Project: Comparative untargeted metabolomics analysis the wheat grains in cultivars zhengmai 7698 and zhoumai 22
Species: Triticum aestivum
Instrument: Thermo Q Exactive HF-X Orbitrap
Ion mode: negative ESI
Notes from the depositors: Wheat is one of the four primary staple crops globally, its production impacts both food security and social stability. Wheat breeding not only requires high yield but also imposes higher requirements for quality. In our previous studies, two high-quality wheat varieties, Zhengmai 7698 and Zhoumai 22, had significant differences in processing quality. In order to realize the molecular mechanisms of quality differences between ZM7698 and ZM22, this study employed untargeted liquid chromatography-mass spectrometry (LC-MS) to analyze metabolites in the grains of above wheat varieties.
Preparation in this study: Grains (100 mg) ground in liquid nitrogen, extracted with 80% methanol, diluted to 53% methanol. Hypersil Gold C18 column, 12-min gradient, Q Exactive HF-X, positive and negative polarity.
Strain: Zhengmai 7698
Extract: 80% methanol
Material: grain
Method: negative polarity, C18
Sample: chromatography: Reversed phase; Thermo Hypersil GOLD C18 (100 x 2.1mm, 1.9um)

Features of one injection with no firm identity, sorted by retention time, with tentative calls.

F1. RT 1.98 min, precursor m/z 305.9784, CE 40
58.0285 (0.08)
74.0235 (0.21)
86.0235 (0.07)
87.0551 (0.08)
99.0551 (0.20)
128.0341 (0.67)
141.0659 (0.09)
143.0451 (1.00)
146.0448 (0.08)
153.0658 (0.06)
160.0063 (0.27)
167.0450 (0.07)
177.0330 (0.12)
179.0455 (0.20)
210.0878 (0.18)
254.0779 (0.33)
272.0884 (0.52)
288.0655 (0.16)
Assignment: No confident formula. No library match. The spectrum may be mixed.

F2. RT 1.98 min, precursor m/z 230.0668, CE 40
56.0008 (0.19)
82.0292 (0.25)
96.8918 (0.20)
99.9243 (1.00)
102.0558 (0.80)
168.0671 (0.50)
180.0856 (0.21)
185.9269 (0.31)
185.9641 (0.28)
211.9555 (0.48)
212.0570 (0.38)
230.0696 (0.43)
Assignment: Ion formula probably C9H12NO6-. This scan alone may not settle the call.

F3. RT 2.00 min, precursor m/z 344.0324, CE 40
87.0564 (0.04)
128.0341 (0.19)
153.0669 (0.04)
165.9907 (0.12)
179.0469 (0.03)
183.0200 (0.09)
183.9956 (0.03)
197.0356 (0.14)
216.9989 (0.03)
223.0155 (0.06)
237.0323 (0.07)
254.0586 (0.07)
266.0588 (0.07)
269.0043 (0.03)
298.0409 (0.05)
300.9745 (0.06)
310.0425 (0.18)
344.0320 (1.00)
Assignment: Mass differences fit H2S to 310.0425. No confident formula. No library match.
